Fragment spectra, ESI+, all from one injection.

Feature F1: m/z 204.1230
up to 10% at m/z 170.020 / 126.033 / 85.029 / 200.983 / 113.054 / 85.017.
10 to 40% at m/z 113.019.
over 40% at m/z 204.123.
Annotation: Ion formula C9H18NO4+; adduct and structure open. This scan alone may not settle the call. Elutes at 0.4 min.

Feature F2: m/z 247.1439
up to 10% at m/z 147.064 / 118.069 / 144.080 / 221.041 / 117.081 / 146.007 / 204.908 / 208.028 / 176.981 / 170.053.
10 to 40% at m/z 189.075 / 247.143 [precursor] / 146.059 [C9H8NO+].
over 40% at m/z 188.070 [C11H10NO2+ loss of C3H9N].
Annotation: Ion formula C14H19N2O2+; adduct and structure open. This scan alone may not settle the call. (p = 0.98). Elutes at 2.0 min.

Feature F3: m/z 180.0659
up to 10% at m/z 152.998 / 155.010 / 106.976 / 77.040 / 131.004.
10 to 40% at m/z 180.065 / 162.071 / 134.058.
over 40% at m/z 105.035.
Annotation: Ion formula C9H10NO3+; adduct and structure open. This scan alone may not settle the call. Elutes at 2.1 min.

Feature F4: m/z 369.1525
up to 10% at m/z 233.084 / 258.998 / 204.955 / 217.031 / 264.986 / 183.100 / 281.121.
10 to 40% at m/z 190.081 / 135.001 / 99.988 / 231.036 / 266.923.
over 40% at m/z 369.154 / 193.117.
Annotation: Ion formula probably C16H26NaO8+. This scan alone may not settle the call. Elutes at 2.8 min.

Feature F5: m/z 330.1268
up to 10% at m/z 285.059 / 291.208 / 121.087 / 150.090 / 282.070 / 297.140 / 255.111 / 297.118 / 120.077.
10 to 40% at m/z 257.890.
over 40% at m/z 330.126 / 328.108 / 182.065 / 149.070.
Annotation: Ion formula C17H20N3O2S+; adduct and structure open. This scan alone may not settle the call. Elutes at 2.9 min.

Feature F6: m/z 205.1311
up to 10% at m/z 144.996 / 181.979 / 163.010.
10 to 40% at m/z 178.119 [C9H17NNaO+ loss of HCN].
over 40% at m/z 205.131 [precursor].
Annotation: Ion formula C10H18N2NaO+; adduct and structure open. This scan alone may not settle the call. (p = 0.92). Elutes at 3.0 min.

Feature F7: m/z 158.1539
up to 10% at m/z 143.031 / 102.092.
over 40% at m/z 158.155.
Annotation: Ion formula probably C9H20NO+. This scan alone may not settle the call. Elutes at 3.6 min.

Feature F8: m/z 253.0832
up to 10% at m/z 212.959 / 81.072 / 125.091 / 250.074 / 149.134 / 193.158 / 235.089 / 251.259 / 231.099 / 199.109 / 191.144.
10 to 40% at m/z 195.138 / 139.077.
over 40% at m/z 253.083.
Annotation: Ion formula C14H14NaO3+; adduct and structure open. This ion alone may not settle the call. Elutes at 3.7 min.

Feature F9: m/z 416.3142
up to 10% at m/z 165.163 [C12H21+] / 296.866 / 147.117 [C11H15+].
10 to 40% at m/z 341.284 [C24H37O+ loss of C2H5NO2] / 342.279 [C23H36NO+ loss of C3H6O2] / 175.148 [C13H19+] / 213.162 [C16H21+] / 224.211 / 353.082 / 229.195 [C17H25+] / 201.164 [C15H21+].
over 40% at m/z 416.313 [precursor] / 76.040 [C2H6NO2+] / 323.272 [C24H35+ loss of C2H7NO3].
Annotation: Likely Glycolithocholic acid, CC(CCC(=O)NCC(=O)O)C1CCC2C3CCC4CC(O)CCC4(C)C3CCC12C (C26H43NO4, [M+H-H2O]+). Likely class: Steroids and steroid derivatives. (p = 0.80). Elutes at 3.7 min.
Possible structures for C26H43NO4 [M+H-H2O]+ (probability): Glycolithocholic acid, CC(CCC(=O)NCC(=O)O)C1CCC2C3CCC4CC(O)CCC4(C)C3CCC12C, p=0.80 | something else, p=0.20

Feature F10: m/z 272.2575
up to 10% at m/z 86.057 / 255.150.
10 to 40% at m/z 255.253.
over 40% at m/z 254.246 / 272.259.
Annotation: Ion formula C16H34NO2+; adduct and structure open. This scan alone may not settle the call. Elutes at 3.7 min.

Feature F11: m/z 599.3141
up to 10% at m/z 480.165 / 581.299 / 247.243 [C18H31+] / 265.259 / 409.195 / 466.801 / 371.159 / 526.214 / 342.912.
10 to 40% at m/z 340.293 / 158.967 / 155.013 / 480.003.
over 40% at m/z 339.290 [C21H39O3+].
Annotation: Tentatively the lipid LPI 18:1 (C27H51O12P, [M+H]+). This scan alone may not settle the call. (p = 0.67). Elutes at 4.4 min.

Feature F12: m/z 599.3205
up to 10% at m/z 115.953 / 543.825 / 135.001 / 265.255 / 504.988 / 563.302 / 337.279 / 374.057.
10 to 40% at m/z 340.292 / 581.315 / 155.010 [C3H8O5P+] / 477.012 / 555.812.
over 40% at m/z 339.289 [C21H39O3+].
Annotation: Tentatively the lipid LPI 18:1 (C27H51O12P, [M+H]+). (p = 0.58). Elutes at 4.4 min.

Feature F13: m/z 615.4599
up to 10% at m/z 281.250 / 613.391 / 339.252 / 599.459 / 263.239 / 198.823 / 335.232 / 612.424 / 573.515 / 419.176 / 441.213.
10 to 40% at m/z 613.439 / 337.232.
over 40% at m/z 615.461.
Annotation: Ion formula probably C36H64NaO6+. This scan alone may not settle the call. Elutes at 5.6 min.

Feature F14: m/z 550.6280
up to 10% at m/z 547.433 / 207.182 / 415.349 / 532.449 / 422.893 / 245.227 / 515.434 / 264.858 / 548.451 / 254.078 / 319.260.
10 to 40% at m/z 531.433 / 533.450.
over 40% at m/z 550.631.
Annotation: Ion formula probably C38H80N+. Elutes at 5.9 min.

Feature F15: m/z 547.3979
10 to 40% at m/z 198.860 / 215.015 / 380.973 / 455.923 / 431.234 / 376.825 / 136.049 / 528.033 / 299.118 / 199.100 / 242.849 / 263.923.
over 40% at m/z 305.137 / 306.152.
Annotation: Ion formula probably C33H55O6+. Some main peaks are unassigned, so the spectrum may be mixed. Elutes at 7.2 min.

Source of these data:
Organism: Homo sapiens
Acquired on: maXis
Study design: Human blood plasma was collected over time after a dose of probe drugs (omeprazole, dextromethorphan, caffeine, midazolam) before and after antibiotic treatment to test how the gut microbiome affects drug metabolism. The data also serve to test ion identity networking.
Preparation in this study: Blood plasma untargeted LC-MS/MS on a maXis qTOF, positive mode.
Method: LC-MS/MS positive mode maXis
Material: blood plasma
Treatment: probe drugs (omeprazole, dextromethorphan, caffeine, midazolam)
Time: 240 min after dosing
Clinical group: before antibiotics
Study: INN - Drug Metabolism Blood
Tags: blood, human, mass spectrometry, metabolomics, untargeted, drug metabolism
